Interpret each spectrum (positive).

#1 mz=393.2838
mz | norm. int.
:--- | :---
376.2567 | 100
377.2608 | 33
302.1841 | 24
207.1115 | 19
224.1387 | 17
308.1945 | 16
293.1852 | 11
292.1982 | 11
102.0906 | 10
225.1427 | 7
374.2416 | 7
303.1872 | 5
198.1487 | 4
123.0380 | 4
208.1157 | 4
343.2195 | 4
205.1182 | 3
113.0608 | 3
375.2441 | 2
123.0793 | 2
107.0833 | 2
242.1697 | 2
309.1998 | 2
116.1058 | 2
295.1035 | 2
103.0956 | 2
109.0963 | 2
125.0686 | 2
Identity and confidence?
Tentative composition C21H37N4O3+. (p = 0.64). Retention time: 6.7 min. Collision energy 29.
Chance of each structure for C21H33N3O3 [M+NH4]+: CC(C)(C)C(=O)Nc1cc(NC(=O)C(C)(C)C)cc(NC(=O)C(C)(C)C)c1 (0.23) | N-[3,5-bis(3-methylbutanoylamino)phenyl]-3-methylbutanamide, CC(C)CC(=O)Nc1cc(NC(=O)CC(C)C)cc(NC(=O)CC(C)C)c1 (0.03) | other (0.74)
Annotated peaks: 102.0906 = C5H12NO+ | 207.1115 = C11H15N2O2+ | 224.1387 = C11H18N3O2+ | 293.1852 = C16H25N2O3+ | 308.1945 = C16H26N3O3+ (loss of C5H11N) | 376.2567 = C21H34N3O3+ (loss of NH3)

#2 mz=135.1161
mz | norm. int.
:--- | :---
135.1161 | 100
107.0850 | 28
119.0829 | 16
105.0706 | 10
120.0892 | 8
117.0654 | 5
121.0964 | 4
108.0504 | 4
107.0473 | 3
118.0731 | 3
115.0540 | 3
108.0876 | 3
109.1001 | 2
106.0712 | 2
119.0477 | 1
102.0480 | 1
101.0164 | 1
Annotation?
Composition C10H15+; not identified further. Possibly formed in the source. Retention time: 6.7 min. Collision energy 8.

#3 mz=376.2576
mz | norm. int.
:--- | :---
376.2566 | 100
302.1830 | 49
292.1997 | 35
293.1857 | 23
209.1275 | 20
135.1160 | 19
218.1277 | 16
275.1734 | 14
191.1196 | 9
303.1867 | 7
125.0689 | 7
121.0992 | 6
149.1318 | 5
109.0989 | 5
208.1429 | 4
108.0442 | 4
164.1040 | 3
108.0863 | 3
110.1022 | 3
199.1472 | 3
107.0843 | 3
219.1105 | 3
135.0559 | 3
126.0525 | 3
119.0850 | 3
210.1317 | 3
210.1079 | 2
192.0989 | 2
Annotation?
Likely formula C21H33N3O3 ([M+H]+, ion C21H34N3O3+). Likely class: Benzene and substituted derivatives. (p = 0.90). Retention time: 6.8 min. Collision energy 28.
Chance of each structure for C21H33N3O3 [M+H]+: CC(C)(C)C(=O)Nc1cc(NC(=O)C(C)(C)C)cc(NC(=O)C(C)(C)C)c1 (0.62) | other (0.38)
Annotated peaks: 107.0843 = C8H11+ | 108.0442 = C6H6NO+ | 119.0850 = C9H11+ | 135.1160 = C10H15+ | 149.1318 = C11H17+ | 199.1472 = C15H19+ | 208.1429 = C11H18N3O+ | 209.1275 = C11H17N2O2+ | 218.1277 = C12H16N3O+ | 219.1105 = C12H15N2O2+ | 275.1734 = C16H23N2O2+ | 292.1997 = C16H26N3O2+ (loss of C5H8O) | 293.1857 = C19H23N3+• | 376.2566 = C21H34N3O3+ (precursor)

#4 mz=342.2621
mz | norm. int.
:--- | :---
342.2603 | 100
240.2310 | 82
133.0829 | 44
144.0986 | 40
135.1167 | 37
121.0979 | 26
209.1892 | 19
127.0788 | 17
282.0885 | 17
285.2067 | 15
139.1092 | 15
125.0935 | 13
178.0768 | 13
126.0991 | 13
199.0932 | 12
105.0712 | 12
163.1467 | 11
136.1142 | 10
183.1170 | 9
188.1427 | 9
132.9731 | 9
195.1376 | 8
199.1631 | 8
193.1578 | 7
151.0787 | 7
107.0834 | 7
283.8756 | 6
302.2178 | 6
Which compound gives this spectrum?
Tentative composition C19H36NO4+. Retention time: 6.8 min. Collision energy 25.

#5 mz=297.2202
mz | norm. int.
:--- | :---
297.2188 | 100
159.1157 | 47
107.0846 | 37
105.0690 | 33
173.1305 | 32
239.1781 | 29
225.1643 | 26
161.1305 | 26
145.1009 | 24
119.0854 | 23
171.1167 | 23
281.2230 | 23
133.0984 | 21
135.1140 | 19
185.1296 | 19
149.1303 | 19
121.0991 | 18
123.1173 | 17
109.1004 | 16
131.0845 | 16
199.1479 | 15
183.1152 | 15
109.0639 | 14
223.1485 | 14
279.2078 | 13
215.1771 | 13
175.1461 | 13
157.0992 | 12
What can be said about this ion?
Composition C21H29O+; not identified further. A better scan would help confirm this. (p = 0.96). Retention time: 6.8 min. Collision energy 21.
Annotated peaks: 105.0690 = C8H9+ | 107.0846 = C8H11+ | 109.0639 = C7H9O+ | 109.1004 = C8H13+ | 119.0854 = C9H11+ | 131.0845 = C10H11+ | 145.1009 = C11H13+ | 159.1157 = C12H15+ | 161.1305 = C12H17+ | 171.1167 = C13H15+ | 173.1305 = C13H17+ | 175.1461 = C13H19+ | 183.1152 = C14H15+ | 199.1479 = C15H19+ (loss of C6H10O) | 239.1781 = C18H23+ (loss of C3H6O) | 279.2078 = C21H27+ (loss of H2O) | 297.2188 = C21H29O+ (precursor)

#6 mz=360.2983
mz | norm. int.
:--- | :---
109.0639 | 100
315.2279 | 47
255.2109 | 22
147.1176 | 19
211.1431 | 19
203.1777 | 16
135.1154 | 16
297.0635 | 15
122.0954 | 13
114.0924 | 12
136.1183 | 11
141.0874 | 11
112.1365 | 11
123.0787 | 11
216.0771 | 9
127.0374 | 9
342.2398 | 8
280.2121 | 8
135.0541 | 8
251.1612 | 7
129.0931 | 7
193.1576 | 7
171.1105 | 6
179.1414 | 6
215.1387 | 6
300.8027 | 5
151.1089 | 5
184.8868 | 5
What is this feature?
Small ions: 135.1154 C10H15+, 122.0954 C8H12N+. Formula candidates: C22H38N3O+ (43% of fragment height). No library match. Retention time: 6.8 min. Collision energy 26.

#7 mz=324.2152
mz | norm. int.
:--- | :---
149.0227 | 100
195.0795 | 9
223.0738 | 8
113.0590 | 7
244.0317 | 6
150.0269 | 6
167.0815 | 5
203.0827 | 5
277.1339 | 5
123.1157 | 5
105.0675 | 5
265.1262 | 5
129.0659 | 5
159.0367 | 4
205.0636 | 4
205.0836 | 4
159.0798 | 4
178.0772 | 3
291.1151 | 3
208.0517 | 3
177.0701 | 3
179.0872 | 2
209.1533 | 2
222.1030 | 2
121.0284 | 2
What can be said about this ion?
[M+NH4]+ of C18H26O4; a weak lead is Dipentyl phthalate, CCCCCOC(=O)c1ccccc1C(=O)OCCCCC or something close to it. Likely class: Benzene and substituted derivatives. (p = 0.55). Retention time: 6.8 min. Collision energy 23.
Chance of each structure for C18H26O4 [M+NH4]+: Dipentyl phthalate, CCCCCOC(=O)c1ccccc1C(=O)OCCCCC (0.25) | 1-O-butyl 2-O-hexan-3-yl benzene-1,2-dicarboxylate, CCCCOC(=O)c1ccccc1C(=O)OC(CC)CCC (0.04) | other (0.71)
Annotated peaks: 113.0590 = C6H9O2+ | 123.1157 = C9H15+ | 149.0227 = C8H5O3+

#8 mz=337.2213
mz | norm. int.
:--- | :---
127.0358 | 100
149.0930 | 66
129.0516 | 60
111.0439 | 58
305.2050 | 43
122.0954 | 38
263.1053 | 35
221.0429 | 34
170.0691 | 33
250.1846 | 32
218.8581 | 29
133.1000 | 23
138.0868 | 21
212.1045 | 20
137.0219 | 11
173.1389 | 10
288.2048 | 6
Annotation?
Small ions: 133.1000 C10H13+, 122.0954 C8H12N+, 111.0439 C6H7O2+. Formula: undetermined. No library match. Retention time: 6.8 min. Collision energy 25.

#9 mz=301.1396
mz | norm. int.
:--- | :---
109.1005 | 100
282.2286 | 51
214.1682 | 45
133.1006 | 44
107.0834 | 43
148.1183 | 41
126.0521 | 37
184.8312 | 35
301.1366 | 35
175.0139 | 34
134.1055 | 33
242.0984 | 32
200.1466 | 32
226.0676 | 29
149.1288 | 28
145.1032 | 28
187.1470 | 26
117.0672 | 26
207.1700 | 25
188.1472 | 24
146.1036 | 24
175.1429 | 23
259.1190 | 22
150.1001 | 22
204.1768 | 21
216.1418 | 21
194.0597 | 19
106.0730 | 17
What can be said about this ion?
Tentative composition C16H22NaO4+. Much of the strong signal is not assigned to this ion. Retention time: 6.9 min. Collision energy 22.

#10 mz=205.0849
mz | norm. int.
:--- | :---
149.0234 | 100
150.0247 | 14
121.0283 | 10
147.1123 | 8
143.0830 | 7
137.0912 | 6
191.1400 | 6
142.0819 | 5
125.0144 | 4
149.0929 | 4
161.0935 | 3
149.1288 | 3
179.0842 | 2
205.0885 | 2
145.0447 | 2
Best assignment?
Composition C12H13O3+; not identified further. A better scan would help confirm this. (p = 0.94). Retention time: 6.9 min. Collision energy 14.
Annotated peaks: 121.0283 = C7H5O2+ (loss of C5H8O) | 149.0234 = C8H5O3+ (loss of C4H8)

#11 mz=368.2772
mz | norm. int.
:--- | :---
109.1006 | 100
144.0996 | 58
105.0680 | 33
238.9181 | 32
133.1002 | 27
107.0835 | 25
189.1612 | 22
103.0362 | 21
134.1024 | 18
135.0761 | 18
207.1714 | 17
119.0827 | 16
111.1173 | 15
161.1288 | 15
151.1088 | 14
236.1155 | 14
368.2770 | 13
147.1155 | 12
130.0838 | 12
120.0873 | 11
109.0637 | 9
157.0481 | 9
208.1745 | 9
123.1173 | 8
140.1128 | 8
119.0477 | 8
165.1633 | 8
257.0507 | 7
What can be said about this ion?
Composition C21H38NO4+; not identified further. A better scan would help confirm this. Much of the strong signal is not assigned to this ion. Retention time: 6.9 min. Collision energy 27.

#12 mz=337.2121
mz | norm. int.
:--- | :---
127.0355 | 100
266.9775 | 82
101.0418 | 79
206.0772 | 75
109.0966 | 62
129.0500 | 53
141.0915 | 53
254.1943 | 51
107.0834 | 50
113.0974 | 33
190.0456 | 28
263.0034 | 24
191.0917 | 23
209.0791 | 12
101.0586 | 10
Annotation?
Composition C21H30NaO2+; not identified further. Another ion of the same compound would help confirm this. Retention time: 6.9 min. Collision energy 25.

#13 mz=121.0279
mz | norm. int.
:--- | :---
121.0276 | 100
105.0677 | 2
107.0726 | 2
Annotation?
Composition C7H5O2+; not identified further. Possibly formed in the source. Retention time: 7.0 min. Collision energy 7.

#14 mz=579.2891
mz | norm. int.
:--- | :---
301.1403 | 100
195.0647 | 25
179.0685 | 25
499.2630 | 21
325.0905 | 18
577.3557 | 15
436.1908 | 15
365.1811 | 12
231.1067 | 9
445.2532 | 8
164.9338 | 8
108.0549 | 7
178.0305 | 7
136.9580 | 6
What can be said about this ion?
[2M+Na]+ of C16H22O4; a weak lead is Butyl isobutyl phthalate, CCCCOC(=O)c1ccccc1C(=O)OCC(C)C or something close to it. Likely class: Benzene and substituted derivatives. Another ion of the same compound would help confirm this. (p = 0.51). Retention time: 7.0 min. Collision energy 44.
Annotated peaks: 179.0685 = C10H11O3+ | 195.0647 = C10H11O4+ | 325.0905 = C15H17O8+ | 445.2532 = C24H38NaO6+ | 499.2630 = C27H40NaO7+ (loss of C5H4O)

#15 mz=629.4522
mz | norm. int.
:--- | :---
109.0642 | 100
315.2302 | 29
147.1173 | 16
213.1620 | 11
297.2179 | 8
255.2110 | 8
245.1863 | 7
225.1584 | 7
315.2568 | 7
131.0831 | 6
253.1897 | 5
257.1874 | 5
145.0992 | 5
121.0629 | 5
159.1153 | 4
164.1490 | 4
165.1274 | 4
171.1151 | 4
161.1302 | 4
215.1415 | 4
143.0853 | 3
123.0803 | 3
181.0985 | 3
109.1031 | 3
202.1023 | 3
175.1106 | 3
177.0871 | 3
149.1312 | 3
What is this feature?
Composition C42H61O4+; not identified further. A better scan would help confirm this. (p = 0.98). Retention time: 7.0 min. Collision energy 48.
Chance of each structure for C21H30O2 [2M+H]+: progesterone, CC(=O)C1CCC2C3CCC4=CC(=O)CCC4(C)C3CCC12C (0.30) | CCCC12CCC3C(CCC4=CC(=O)CCC43C)C1CCC2=O (0.08) | CC1OC12CCC1C3CCC4=CC(=O)CCC4(C)C3CCC12C (0.05) | CC(C)C12CCC3C(CCC4=CC(=O)CCC43C)C1CCC2=O (0.05) | CCC12CCC3C(CCC4=CC(=O)CCC43C)C1CCC2C=O (0.04) | other (0.48)
Annotated peaks: 109.0642 = C7H9O+ | 159.1153 = C12H15+ | 165.1274 = C11H17O+ | 213.1620 = C16H21+ | 257.1874 = C18H25O+ | 315.2302 = C21H31O2+

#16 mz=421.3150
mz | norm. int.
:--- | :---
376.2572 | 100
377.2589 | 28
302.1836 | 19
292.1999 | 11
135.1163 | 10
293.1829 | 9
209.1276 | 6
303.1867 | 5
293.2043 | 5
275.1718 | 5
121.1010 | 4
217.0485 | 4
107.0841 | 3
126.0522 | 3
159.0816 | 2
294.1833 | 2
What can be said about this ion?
Losses from the precursor: C2H7N to 376.2572. Small ions: 135.1163 C10H15+. Formula candidates: C23H41N4O3+ (53% of fragment height). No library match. Retention time: 7.1 min. Collision energy 31.

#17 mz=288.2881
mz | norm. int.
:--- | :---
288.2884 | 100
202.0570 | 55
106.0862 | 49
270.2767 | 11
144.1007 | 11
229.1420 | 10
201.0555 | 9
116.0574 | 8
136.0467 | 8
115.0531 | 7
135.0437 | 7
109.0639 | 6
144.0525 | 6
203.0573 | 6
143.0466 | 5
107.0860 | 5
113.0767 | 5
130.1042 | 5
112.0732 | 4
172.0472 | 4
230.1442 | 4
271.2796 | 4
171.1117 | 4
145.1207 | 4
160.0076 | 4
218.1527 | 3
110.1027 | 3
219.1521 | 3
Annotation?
Tentative composition C17H38NO2+. Retention time: 7.1 min. Collision energy 20.6.

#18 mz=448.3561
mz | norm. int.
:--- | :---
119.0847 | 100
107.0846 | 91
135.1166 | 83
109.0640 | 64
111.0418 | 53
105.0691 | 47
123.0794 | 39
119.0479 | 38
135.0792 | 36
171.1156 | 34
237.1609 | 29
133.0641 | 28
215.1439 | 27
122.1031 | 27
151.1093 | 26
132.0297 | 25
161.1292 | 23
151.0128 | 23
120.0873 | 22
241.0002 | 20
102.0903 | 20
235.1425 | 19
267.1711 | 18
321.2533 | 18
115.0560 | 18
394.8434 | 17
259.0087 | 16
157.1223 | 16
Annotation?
Small ions: 171.1156 C13H15+, 135.1166 C10H15+, 119.0847 C9H11+, 107.0846 C8H11+, 105.0691 C8H9+. Formula candidates: C31H46NO+ (59% of fragment height). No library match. Retention time: 7.2 min. Collision energy 33.4.

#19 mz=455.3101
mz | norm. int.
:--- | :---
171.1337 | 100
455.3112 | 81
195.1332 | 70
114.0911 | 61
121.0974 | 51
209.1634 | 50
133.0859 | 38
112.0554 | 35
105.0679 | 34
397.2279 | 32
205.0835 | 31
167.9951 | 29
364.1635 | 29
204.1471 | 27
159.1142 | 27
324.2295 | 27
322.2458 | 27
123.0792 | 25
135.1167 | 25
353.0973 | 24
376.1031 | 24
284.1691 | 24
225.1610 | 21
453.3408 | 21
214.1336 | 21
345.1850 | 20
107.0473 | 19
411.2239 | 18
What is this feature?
Small ions: 135.1167 C10H15+, 133.0859 C6H13O3+, 114.0911 C6H12NO+. Formula: undetermined. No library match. Retention time: 7.2 min. Collision energy 34.

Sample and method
Species: Homo sapiens
Instrument: Agilent 6550 QTOF
Material: follicular fluid
Clinical group: unexplained infertility
Method: RPLC positive mode
Sample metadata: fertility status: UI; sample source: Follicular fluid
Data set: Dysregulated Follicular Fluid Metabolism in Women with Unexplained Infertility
